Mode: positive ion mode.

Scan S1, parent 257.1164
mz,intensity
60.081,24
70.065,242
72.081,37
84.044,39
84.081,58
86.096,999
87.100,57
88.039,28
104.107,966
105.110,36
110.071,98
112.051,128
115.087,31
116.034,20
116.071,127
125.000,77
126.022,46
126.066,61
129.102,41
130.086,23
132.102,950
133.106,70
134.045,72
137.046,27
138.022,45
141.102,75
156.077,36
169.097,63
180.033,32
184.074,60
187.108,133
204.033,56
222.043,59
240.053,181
By mass alone: 104.107 C5H14NO+, 86.096 C5H12N+, 84.081 C5H10N+, 70.065 C4H8N+. Often a marker: 104.107 (choline), 70.065 (proline immonium); isomers are possible. tR 0.4 min.

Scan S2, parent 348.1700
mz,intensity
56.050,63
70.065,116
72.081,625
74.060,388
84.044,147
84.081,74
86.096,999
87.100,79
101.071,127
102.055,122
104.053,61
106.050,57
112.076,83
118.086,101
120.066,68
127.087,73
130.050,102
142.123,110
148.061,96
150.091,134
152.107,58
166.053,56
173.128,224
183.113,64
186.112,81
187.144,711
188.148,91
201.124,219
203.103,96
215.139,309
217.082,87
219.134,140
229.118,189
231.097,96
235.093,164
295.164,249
By mass alone: 130.050 C5H8NO3+, 120.066 C4H10NO3+, 118.086 C5H12NO2+, 106.050 C3H8NO3+, 102.055 C4H8NO2+, 101.071 C4H9N2O+, 86.096 C5H12N+, 84.081 C5H10N+, 84.044 C4H6NO+, 74.060 C3H8NO+, 72.081 C4H10N+, 70.065 C4H8N+, 56.050 C3H6N+. Often a marker: 86.096 (leucine or isoleucine immonium); isomers are possible. Formula candidates: C13H26N5O4S+ 0.22. tR 0.5 min.

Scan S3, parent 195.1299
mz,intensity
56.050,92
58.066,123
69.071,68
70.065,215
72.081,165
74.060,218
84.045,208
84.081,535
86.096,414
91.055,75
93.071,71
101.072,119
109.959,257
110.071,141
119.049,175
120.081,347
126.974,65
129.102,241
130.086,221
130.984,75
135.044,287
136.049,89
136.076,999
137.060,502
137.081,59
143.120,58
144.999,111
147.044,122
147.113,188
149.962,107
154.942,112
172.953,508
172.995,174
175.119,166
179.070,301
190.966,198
Not annotated. tR 0.7 min.

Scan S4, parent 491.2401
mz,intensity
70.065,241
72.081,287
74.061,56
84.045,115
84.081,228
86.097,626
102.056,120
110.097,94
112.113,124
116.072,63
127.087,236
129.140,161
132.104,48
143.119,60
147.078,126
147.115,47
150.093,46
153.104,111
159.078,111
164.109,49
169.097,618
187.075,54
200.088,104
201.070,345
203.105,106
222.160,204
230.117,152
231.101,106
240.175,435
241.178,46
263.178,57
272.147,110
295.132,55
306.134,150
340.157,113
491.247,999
By mass alone: 143.119 C7H15N2O+, 116.072 C5H10NO2+, 110.097 C7H12N+, 102.056 C4H8NO2+, 86.097 C5H12N+, 84.081 C5H10N+, 84.045 C4H6NO+, 74.061 C3H8NO+, 72.081 C4H10N+, 70.065 C4H8N+. Often a marker: 86.097 (leucine or isoleucine immonium), 84.081 (lysine or pipecolate immonium), 84.045 (glutamate or glutamine fragment); isomers are possible. tR 0.7 min.

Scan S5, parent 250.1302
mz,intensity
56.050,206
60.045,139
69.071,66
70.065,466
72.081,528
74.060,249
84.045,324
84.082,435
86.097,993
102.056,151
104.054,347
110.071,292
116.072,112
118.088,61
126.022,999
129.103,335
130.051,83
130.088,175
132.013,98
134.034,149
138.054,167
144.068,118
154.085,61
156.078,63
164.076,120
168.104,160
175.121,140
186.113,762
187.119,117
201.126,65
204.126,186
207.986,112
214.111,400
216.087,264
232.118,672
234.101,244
Likely formula C10H19NO6 ([M+H]+, ion C10H20NO6+). (p = 0.92). tR 0.8 min.
Possible structures for C10H19NO6 [M+H]+ (probability): CC(C)C(NCC(=O)C(O)C(O)CO)C(=O)O: 8%; Conagenin, CC(O)C(C)C(O)C(=O)NC(C)(CO)C(=O)O: 5%; none of these: 87%
Annotated peaks: 56.050 = C3H6N+; 60.045 = C2H6NO+; 69.071 = C5H9+; 70.065 = C4H8N+; 72.081 = C4H10N+; 74.060 = C3H8NO+; 84.045 = C4H6NO+; 84.082 = C5H10N+; 86.097 = C5H12N+; 102.056 = C4H8NO2+; 130.051 = C5H8NO3+; 138.054 = C7H8NO2+; 154.085 = C8H12NO2+; 186.113 = C9H16NO3+; 216.087 = C9H14NO5+; 232.118 = C10H18NO5+

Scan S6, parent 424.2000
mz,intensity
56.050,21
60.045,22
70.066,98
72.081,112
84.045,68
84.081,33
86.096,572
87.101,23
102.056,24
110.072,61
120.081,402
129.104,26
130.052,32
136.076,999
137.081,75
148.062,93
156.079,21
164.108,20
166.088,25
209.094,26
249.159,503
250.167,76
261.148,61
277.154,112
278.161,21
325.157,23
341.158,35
By mass alone: 120.081 C8H10N+, 86.096 C5H12N+, 84.045 C4H6NO+, 72.081 C4H10N+, 70.066 C4H8N+. Often a marker: 120.081 (phenylalanine immonium), 86.096 (leucine or isoleucine immonium); isomers are possible. tR 1.5 min.

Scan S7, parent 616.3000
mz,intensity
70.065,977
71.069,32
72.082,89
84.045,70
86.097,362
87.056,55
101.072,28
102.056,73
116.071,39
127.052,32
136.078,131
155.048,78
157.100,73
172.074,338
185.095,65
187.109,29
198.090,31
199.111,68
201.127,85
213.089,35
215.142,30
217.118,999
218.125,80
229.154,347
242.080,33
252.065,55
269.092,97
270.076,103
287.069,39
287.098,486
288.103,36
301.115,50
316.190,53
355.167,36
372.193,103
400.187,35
By mass alone: 102.056 C4H8NO2+, 87.056 C3H7N2O+, 86.097 C5H12N+, 84.045 C4H6NO+, 72.082 C4H10N+, 70.065 C4H8N+. Often a marker: 86.097 (leucine or isoleucine immonium), 70.065 (proline immonium); isomers are possible. tR 1.8 min.

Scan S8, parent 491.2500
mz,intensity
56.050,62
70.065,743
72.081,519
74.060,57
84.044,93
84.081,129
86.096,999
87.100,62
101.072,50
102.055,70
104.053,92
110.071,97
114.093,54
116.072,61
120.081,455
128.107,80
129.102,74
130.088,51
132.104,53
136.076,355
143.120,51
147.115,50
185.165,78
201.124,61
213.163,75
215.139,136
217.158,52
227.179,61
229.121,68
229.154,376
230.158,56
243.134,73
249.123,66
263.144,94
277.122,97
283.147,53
Likely formula C24H34N4O7 ([M+H]+, ion C24H35N4O7+). (p = 0.83). tR 2.5 min.
Possible structures for C24H34N4O7 [M+H]+ (probability): CCC(C)C(NC(=O)C(N)CC(=O)O)C(=O)N1CCCC1C(=O)NC(Cc1ccccc1)C(=O)O: 7%; CC(C)CC(N)C(=O)NC(CC(=O)O)C(=O)N1CCCC1C(=O)NC(Cc1ccccc1)C(=O)O (in silico): 3%; none of these: 90%
Annotated peaks: 56.050 = C3H6N+; 70.065 = C4H8N+; 72.081 = C4H10N+; 74.060 = C3H8NO+; 84.044 = C4H6NO+; 84.081 = C5H10N+; 86.096 = C5H12N+; 101.072 = C4H9N2O+; 102.055 = C4H8NO2+; 110.071 = C5H8N3+; 120.081 = C8H10N+; 128.107 = C7H14NO+; 129.102 = C6H13N2O+; 136.076 = C8H10NO+; 185.165 = C10H21N2O+; 201.124 = C9H17N2O3+; 213.163 = C16H21+; 215.139 = C10H19N2O3+; 217.158 = C15H21O+; 227.179 = C17H23+; 229.154 = C11H21N2O3+; 243.134 = C11H19N2O4+; 249.123 = C13H17N2O3+; 263.144 = C19H19O+; 283.147 = C22H19+

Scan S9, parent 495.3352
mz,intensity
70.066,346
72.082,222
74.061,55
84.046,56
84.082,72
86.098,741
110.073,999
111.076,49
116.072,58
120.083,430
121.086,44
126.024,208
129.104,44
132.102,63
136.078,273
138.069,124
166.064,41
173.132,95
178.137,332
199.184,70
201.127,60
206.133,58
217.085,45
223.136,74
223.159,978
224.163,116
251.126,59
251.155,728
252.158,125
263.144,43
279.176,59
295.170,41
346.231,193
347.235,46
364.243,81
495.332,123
By mass alone: 86.098 C5H12N+, 84.046 C4H6NO+, 74.061 C3H8NO+, 72.082 C4H10N+, 70.066 C4H8N+. Often a marker: 86.098 (leucine or isoleucine immonium), 70.066 (proline immonium); isomers are possible. tR 2.6 min.

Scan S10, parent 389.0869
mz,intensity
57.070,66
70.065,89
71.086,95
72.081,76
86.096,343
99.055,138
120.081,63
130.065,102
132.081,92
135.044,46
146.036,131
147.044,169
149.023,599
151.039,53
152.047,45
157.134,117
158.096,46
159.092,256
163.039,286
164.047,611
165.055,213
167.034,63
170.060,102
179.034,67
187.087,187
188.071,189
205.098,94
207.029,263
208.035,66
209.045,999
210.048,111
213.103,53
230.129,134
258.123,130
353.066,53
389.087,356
By mass alone: 159.092 C10H11N2+, 132.081 C9H10N+, 130.065 C9H8N+, 120.081 C8H10N+, 99.055 C4H7N2O+, 86.096 C5H12N+, 72.081 C4H10N+, 71.086 C5H11+, 70.065 C4H8N+, 57.070 C4H9+. Often a marker: 159.092 (tryptophan immonium), 86.096 (leucine or isoleucine immonium); isomers are possible. Formula candidates: C17H17ClF3N2O3+ 0.30. tR 2.8 min.

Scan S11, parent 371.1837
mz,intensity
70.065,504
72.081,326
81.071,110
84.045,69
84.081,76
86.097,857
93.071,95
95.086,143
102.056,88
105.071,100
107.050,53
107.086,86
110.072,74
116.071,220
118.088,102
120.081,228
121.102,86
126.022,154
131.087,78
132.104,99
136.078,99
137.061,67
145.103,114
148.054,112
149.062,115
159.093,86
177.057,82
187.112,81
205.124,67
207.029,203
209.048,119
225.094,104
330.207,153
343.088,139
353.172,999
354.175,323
Neutral losses: H2O to 353.172. By mass alone: 137.061 C8H9O2+, 131.087 C10H11+, 121.102 C9H13+, 120.081 C8H10N+, 116.071 C5H10NO2+, 107.086 C8H11+, 107.050 C7H7O+, 105.071 C8H9+, 102.056 C4H8NO2+, 95.086 C7H11+, 93.071 C7H9+, 86.097 C5H12N+, 84.081 C5H10N+, 84.045 C4H6NO+, 81.071 C6H9+, 72.081 C4H10N+, 70.065 C4H8N+. Often a marker: 120.081 (phenylalanine immonium), 86.097 (leucine or isoleucine immonium), 70.065 (proline immonium); isomers are possible. tR 2.9 min.

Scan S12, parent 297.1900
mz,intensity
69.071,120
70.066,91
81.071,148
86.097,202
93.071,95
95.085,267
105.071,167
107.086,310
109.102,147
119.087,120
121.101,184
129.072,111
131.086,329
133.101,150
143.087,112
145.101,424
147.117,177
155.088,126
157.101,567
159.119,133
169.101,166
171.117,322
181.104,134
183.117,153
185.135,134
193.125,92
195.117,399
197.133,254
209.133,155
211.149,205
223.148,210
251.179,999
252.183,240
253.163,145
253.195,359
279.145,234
By mass alone: 147.117 C11H15+, 133.101 C10H13+, 121.101 C9H13+, 107.086 C8H11+, 95.085 C7H11+, 93.071 C7H9+, 86.097 C5H12N+, 81.071 C6H9+, 70.066 C4H8N+, 69.071 C5H9+. Often a marker: 86.097 (leucine or isoleucine immonium); isomers are possible. tR 3.0 min.

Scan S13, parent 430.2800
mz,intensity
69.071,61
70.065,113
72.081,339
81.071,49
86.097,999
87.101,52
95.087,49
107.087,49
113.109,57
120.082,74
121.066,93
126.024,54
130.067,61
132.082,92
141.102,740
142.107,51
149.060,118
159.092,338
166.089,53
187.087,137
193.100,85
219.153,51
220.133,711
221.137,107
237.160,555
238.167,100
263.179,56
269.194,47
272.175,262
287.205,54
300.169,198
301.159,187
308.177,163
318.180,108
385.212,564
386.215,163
Tentative composition C22H40NO7+. The call may need more than this one scan. tR 3.1 min.

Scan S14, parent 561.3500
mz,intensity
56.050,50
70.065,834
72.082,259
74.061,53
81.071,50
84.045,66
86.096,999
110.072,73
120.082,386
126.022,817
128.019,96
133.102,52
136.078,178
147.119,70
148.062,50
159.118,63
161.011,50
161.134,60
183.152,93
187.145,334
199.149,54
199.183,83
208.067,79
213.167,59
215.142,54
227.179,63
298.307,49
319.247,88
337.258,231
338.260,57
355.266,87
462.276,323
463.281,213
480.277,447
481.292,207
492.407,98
By mass alone: 159.118 C12H15+, 133.102 C10H13+, 86.096 C5H12N+, 84.045 C4H6NO+, 81.071 C6H9+, 74.061 C3H8NO+, 72.082 C4H10N+, 70.065 C4H8N+. Often a marker: 86.096 (leucine or isoleucine immonium), 70.065 (proline immonium); isomers are possible. tR 3.3 min.

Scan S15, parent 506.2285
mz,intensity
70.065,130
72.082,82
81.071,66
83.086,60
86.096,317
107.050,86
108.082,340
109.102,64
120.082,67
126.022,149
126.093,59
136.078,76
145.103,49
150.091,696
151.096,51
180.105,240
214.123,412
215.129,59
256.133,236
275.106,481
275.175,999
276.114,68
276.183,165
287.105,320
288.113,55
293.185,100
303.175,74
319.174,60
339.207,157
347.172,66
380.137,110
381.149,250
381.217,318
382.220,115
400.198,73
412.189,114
By mass alone: 108.082 C7H10N+, 107.050 C7H7O+, 86.096 C5H12N+, 83.086 C6H11+, 81.071 C6H9+, 72.082 C4H10N+, 70.065 C4H8N+. Often a marker: 86.096 (leucine or isoleucine immonium); isomers are possible. tR 3.3 min.

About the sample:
Source: Mus musculus
Instrument: Q Exactive
Material: feces
Time: age 13.5 weeks
Genotype: Ldlr knockout
Method: RPLC positive mode Q Exactive
Health: obstructive sleep apnea model
Medium: high-fat diet
Treatment: intermittent hypoxia and hypercapnia
Project: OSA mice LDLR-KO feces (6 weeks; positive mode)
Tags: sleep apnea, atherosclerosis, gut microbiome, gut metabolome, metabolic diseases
